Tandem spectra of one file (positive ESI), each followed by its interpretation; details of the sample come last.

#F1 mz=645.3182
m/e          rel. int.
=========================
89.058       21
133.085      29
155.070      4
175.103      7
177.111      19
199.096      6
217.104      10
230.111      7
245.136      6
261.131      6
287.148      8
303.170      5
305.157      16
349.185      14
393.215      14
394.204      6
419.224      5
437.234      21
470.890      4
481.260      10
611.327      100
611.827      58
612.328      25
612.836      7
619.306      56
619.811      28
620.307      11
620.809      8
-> Neutral losses: H2S to 611.327. Fragments with one fitting formula: 89.058 C4H9O2+. Commonly read as 89.058 (polyethylene glycol unit), though other structures fit. Retention 3.8 min.

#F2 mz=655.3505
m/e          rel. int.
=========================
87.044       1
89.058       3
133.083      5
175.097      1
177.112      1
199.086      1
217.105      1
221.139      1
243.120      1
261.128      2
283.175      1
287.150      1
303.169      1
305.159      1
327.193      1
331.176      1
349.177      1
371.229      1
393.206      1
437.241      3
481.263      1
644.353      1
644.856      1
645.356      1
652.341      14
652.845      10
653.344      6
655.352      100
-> Fragments with one fitting formula: 89.058 C4H9O2+, 87.044 C4H7O2+. Commonly read as 89.058 (polyethylene glycol unit), though other structures fit. Retention 3.9 min.

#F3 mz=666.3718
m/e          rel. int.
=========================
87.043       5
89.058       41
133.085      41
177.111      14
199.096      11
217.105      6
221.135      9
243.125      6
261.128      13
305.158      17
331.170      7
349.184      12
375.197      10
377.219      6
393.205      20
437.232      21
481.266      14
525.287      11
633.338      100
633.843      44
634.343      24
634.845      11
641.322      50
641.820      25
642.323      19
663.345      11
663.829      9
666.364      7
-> Fragments with one fitting formula: 133.085 C6H13O3+, 89.058 C4H9O2+, 87.043 C4H7O2+. Commonly read as 133.085 (polyethylene glycol unit), 89.058 (polyethylene glycol unit), though other structures fit. Retention 3.9 min.

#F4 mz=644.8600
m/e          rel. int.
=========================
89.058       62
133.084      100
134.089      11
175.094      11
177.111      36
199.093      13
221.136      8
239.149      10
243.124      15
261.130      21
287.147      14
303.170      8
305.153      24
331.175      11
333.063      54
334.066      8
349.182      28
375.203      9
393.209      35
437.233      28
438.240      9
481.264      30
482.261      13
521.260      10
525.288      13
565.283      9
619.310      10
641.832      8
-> Fragments with one fitting formula: 89.058 C4H9O2+. Commonly read as 89.058 (polyethylene glycol unit), though other structures fit. Retention 3.9 min.

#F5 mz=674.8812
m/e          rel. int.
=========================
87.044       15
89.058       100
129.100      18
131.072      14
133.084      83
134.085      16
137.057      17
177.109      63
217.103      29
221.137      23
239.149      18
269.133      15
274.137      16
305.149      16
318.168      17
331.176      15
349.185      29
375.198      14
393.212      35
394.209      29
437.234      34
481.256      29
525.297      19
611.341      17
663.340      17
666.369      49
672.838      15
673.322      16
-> Fragments with one fitting formula: 89.058 C4H9O2+, 87.044 C4H7O2+. Commonly read as 89.058 (polyethylene glycol unit), though other structures fit. Retention 3.9 min.

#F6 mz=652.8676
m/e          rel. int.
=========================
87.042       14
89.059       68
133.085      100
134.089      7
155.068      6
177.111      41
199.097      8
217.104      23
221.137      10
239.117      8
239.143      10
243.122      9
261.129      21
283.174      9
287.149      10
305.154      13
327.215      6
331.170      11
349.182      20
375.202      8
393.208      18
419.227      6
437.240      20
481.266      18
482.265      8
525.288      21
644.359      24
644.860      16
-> Fragments with one fitting formula: 89.059 C4H9O2+, 87.042 C4H7O2+. Commonly read as 89.059 (polyethylene glycol unit), though other structures fit. Retention 3.9 min.

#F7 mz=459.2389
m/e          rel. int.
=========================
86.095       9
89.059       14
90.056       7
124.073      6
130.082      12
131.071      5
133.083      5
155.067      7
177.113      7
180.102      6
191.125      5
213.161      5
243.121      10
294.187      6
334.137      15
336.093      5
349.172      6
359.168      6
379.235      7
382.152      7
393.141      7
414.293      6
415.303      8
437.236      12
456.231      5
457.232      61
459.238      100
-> Fragments with one fitting formula: 89.059 C4H9O2+, 86.095 C5H12N+. Commonly read as 89.059 (polyethylene glycol unit), though other structures fit. Retention 3.9 min.

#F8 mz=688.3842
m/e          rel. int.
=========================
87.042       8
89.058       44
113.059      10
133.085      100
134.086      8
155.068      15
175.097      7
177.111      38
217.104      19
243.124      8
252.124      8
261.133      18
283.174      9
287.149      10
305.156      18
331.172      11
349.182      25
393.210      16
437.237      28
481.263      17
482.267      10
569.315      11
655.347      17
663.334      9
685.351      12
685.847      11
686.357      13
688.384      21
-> Fragments with one fitting formula: 89.058 C4H9O2+, 87.042 C4H7O2+. Commonly read as 89.058 (polyethylene glycol unit), though other structures fit. Retention 3.9 min.

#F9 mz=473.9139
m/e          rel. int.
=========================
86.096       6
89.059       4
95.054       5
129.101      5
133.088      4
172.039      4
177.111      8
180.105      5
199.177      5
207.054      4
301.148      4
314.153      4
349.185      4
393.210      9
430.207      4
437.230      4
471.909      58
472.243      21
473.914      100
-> Fragments with one fitting formula: 89.059 C4H9O2+, 86.096 C5H12N+. Retention 4.0 min.

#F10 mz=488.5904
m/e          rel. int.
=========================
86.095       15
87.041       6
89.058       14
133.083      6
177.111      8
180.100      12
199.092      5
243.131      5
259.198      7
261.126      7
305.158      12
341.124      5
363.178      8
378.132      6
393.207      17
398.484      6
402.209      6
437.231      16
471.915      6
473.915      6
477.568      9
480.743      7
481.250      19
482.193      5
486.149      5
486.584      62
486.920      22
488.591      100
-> Fragments with one fitting formula: 89.058 C4H9O2+, 86.095 C5H12N+. Commonly read as 89.058 (polyethylene glycol unit), 86.095 (leucine or isoleucine immonium), though other structures fit. Retention 4.0 min.

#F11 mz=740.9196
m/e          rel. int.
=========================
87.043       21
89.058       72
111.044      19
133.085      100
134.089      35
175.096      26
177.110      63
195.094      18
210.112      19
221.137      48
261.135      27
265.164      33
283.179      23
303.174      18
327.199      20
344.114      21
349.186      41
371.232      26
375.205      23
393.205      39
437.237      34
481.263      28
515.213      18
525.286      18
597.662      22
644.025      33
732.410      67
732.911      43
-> Fragments with one fitting formula: 111.044 C6H7O2+, 89.058 C4H9O2+, 87.043 C4H7O2+. Commonly read as 89.058 (polyethylene glycol unit), though other structures fit. Retention 4.0 min.

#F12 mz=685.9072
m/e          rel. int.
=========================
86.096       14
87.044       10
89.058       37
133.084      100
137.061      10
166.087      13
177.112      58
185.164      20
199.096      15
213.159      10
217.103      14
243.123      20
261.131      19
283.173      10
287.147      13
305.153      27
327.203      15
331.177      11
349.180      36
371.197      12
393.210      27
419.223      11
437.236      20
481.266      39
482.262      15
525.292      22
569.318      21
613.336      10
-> Fragments with one fitting formula: 89.058 C4H9O2+, 87.044 C4H7O2+, 86.096 C5H12N+. Commonly read as 89.058 (polyethylene glycol unit), though other structures fit. Retention 4.0 min.

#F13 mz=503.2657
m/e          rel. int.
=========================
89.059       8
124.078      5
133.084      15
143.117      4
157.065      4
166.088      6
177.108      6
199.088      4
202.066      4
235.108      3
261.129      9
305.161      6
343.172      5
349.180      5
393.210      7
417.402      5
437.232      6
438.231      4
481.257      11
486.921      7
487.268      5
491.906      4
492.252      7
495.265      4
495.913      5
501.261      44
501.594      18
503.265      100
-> Fragments with one fitting formula: 143.117 C7H15N2O+, 89.059 C4H9O2+. Commonly read as 89.059 (polyethylene glycol unit), though other structures fit. Retention 4.0 min.

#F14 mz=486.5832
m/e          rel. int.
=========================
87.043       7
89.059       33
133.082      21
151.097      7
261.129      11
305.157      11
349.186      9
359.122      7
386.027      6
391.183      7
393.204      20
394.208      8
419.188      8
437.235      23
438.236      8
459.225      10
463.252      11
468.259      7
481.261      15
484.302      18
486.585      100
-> Fragments with one fitting formula: 89.059 C4H9O2+, 87.043 C4H7O2+. Commonly read as 89.059 (polyethylene glycol unit), though other structures fit. Retention 4.0 min.

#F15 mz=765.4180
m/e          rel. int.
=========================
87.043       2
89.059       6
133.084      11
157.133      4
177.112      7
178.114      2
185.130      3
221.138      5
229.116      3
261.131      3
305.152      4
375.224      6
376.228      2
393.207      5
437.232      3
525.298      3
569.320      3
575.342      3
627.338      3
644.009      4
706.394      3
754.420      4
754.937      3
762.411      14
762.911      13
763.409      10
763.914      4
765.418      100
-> Fragments with one fitting formula: 157.133 C8H17N2O+, 89.059 C4H9O2+, 87.043 C4H7O2+. Commonly read as 89.059 (polyethylene glycol unit), though other structures fit. Retention 4.0 min.

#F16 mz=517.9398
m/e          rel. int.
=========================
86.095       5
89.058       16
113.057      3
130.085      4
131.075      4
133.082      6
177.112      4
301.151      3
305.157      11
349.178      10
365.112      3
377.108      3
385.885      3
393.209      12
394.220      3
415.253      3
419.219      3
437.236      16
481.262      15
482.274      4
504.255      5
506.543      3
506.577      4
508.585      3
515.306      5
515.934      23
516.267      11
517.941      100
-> Fragments with one fitting formula: 89.058 C4H9O2+, 86.095 C5H12N+. Commonly read as 89.058 (polyethylene glycol unit), 86.095 (leucine or isoleucine immonium), though other structures fit. Retention 4.0 min.

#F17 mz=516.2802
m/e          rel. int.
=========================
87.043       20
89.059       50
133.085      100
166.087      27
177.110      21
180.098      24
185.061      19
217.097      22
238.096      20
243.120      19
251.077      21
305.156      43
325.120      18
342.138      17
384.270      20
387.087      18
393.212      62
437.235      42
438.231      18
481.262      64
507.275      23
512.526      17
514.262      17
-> Neutral losses: C6H6 to 438.231. Fragments with one fitting formula: 89.059 C4H9O2+, 87.043 C4H7O2+. Commonly read as 89.059 (polyethylene glycol unit), though other structures fit. Retention 4.0 min.

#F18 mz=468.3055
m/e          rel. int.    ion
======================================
67.055       4
86.095       4            C5H12N+
95.058       12
109.099      11
110.070      58           C5H8N3+
111.073      14
121.098      3
125.093      3
136.073      4            C8H10NO+
147.114      6            C11H15+
149.132      4            C11H17+
155.103      4
156.075      50           C6H10N3O2+
157.079      8
165.136      4            C10H17N2+
180.101      11           C10H14NO2+
277.216      4
347.147      4
386.266      4
400.168      4
422.301      35
423.303      7
424.320      12
466.238      4
466.291      5
468.306      100          C24H42N3O6+ precursor
-> Best ion formula, uncertain: C24H42N3O6+. Class: Carboxylic acids and derivatives. Confidence 0.79. Retention 4.0 min.
Ranked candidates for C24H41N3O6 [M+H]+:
- CCCCCCCCC1OOC(CCCCCCCC(=O)NC(Cc2cnc[nH]2)C(=O)O)O1 (in silico) 0.11
- something else 0.89

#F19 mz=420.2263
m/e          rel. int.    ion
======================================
126.091      12           C7H12NO+
130.063      5            C9H8N+
136.072      6
170.949      4
183.049      4
220.096      4            C12H14NO3+
235.123      7
236.127      6            C13H18NO3+
249.141      4
254.127      4
272.125      4            C16H18NO3+
294.135      31           C18H18N2O2+•
295.143      100
296.146      19
-> Best ion formula, uncertain: C25H30N3O3+. Confidence 0.71. Retention 4.1 min.

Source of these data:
Organism: Homo sapiens
MS platform: maXis
Preparation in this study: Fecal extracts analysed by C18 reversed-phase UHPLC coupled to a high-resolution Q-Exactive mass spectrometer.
Clinical group: Crohn's disease
Material: feces
Project: IBD Severity Part 2 Human Samples
Keywords: Human, IBD, Fecal, Serum
